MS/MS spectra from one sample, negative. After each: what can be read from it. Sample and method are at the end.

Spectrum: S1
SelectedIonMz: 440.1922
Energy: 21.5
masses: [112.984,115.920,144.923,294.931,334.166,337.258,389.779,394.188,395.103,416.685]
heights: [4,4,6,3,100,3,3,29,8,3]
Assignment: Composition C21H30NO9-; not identified further. This scan alone may not settle the call. Confidence 0.90. Retention 77 s.

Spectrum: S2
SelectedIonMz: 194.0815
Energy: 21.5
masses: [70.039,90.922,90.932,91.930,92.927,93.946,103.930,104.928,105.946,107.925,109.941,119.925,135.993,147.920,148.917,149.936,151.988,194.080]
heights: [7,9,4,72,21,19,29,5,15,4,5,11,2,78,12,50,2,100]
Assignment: Reads as inorganic or metal-containing ion. Confidence 0.80. The spectrum may be mixed. Retention 73 s.

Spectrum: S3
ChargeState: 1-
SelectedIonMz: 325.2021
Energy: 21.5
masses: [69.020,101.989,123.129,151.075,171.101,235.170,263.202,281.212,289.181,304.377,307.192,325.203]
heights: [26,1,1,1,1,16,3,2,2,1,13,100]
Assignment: Mass differences fit H2O to 307.192. Best ion formula, uncertain: C18H29O5-. Confidence 0.88. Retention 73 s.

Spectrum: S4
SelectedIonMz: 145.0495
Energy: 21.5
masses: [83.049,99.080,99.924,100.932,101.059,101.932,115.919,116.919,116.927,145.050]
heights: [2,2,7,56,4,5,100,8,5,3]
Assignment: Reads as inorganic or metal-containing ion. Confidence 0.80. The spectrum may be mixed. Retention 77 s.

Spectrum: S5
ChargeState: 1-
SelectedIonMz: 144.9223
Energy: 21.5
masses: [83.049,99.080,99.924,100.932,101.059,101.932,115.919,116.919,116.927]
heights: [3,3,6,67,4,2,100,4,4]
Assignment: Reads as inorganic or metal-containing ion. Confidence 0.80. Retention 76 s.

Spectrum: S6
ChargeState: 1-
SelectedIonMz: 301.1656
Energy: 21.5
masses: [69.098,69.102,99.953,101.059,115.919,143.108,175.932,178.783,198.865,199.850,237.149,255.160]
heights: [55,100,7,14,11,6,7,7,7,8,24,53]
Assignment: Mass differences fit CH2O2 to 255.160, CH2O2 + H2O to 237.149. Best ion formula, uncertain: C15H25O6-. Much of the strong signal is not assigned to this ion. Retention 78 s.

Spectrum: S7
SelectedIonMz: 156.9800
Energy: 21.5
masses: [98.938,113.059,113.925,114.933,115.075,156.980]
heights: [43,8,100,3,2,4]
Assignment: Reads as inorganic or metal-containing ion. Confidence 0.80. Retention 76 s.

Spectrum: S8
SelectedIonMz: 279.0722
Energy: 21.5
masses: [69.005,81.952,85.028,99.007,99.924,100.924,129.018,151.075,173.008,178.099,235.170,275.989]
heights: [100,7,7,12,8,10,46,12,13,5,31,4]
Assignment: Composition C10H15O9-; not identified further. This scan alone may not settle the call. Retention 75 s.

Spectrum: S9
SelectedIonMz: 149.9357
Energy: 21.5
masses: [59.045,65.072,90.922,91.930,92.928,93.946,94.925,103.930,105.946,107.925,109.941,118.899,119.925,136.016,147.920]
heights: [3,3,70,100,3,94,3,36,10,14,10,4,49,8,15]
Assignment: Reads as inorganic or metal-containing ion. Confidence 0.80. Retention 76 s.

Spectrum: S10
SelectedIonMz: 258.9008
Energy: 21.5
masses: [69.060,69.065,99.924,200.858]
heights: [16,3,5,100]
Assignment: Reads as inorganic or metal-containing ion. Confidence 0.80. Retention 74 s.

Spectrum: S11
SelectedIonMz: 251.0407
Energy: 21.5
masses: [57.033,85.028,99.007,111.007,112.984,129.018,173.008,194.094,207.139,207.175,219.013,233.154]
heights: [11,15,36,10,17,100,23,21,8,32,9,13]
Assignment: Composition C8H11O9-; not identified further. The spectrum may be mixed. Retention 73 s.

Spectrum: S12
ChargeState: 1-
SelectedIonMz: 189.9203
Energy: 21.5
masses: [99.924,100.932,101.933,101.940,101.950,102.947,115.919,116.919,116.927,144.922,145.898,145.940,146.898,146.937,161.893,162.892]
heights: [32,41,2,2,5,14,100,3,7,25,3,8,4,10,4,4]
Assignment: Reads as inorganic or metal-containing ion. Confidence 0.80. Retention 78 s.

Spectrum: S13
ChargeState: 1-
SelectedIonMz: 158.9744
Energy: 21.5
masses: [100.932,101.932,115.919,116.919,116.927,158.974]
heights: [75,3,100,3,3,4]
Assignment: Reads as inorganic or metal-containing ion. Confidence 0.80. Retention 77 s.

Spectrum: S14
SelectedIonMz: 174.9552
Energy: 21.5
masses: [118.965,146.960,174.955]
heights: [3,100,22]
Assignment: Likely calcium adduct ion: CaC3H3O6-. Confidence 0.89. Retention 74 s.

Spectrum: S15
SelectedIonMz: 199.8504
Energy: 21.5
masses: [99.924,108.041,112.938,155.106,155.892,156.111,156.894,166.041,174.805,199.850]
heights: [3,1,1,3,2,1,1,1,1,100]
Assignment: Reads as inorganic or metal-containing ion. Confidence 0.80. Retention 78 s.

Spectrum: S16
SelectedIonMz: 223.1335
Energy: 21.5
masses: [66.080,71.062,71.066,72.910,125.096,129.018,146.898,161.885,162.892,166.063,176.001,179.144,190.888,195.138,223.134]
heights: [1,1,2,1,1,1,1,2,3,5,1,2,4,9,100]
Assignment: Mass differences fit CO to 195.138, CO2 to 179.144. C13H19O3-; most likely C13H20O3 as [M-H]-. No structure assigned. This scan alone may not settle the call. Confidence 0.92. Retention 76 s.

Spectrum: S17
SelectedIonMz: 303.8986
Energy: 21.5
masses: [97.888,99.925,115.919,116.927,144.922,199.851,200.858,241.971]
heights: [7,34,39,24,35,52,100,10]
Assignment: Reads as inorganic or metal-containing ion. Confidence 0.80. Retention 75 s.

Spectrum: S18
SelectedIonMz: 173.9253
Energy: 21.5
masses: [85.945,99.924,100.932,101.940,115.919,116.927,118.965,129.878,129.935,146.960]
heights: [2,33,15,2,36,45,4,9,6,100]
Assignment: Reads as inorganic or metal-containing ion. Confidence 0.80. Retention 77 s.

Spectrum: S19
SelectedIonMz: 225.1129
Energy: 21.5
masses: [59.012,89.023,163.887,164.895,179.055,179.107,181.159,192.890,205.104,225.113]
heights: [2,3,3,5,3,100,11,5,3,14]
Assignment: Mass differences fit CH2O2 to 179.107. Best ion formula, uncertain: C12H17O4-. This scan alone may not settle the call. Confidence 0.82. Retention 76 s.

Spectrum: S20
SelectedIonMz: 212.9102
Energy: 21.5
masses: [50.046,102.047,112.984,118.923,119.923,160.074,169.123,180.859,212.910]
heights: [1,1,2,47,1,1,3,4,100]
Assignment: Reads as inorganic or metal-containing ion. Confidence 0.80. Retention 77 s.

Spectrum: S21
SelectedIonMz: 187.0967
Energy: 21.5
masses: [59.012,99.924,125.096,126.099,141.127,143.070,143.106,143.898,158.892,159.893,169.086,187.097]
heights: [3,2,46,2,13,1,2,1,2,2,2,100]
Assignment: Composition C9H15O4-; not identified further. The spectrum may be mixed. Retention 75 s.

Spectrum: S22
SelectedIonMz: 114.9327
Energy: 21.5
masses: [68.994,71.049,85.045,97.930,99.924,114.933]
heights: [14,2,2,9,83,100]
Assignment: Reads as inorganic or metal-containing ion. This scan alone may not settle the call. Confidence 0.78. Retention 77 s.

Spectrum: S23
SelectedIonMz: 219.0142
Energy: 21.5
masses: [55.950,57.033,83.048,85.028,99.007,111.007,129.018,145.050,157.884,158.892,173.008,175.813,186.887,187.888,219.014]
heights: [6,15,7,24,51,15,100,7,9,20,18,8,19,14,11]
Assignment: Mass differences fit CH2O2 to 173.008. Best ion formula, uncertain: C7H7O8-. Retention 73 s.

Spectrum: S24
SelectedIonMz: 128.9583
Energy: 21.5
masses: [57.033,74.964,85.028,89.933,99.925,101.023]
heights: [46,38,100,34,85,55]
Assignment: Reads as inorganic or metal-containing ion. This scan alone may not settle the call. Confidence 0.78. The spectrum may be mixed. Retention 73 s.

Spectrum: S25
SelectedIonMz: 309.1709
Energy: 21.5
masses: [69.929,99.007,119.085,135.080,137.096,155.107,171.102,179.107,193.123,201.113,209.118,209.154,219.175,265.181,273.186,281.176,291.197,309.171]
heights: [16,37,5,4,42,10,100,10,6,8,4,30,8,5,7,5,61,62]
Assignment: Composition C17H25O5-; not identified further. This scan alone may not settle the call. The spectrum may be mixed. Retention 76 s.

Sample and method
Organism or sample type: Solanum lycopersicum
Acquired on: Thermo Q Exactive Plus Orbitrap
Preparation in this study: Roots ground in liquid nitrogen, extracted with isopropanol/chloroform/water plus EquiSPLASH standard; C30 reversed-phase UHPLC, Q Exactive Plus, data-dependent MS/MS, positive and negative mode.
Run details: method: C30 reversed phase, negative mode; material: roots; extract: isopropanol/chloroform/methanol lipid extraction; treatment: control (no waterlogging); strain: Moneymaker
Data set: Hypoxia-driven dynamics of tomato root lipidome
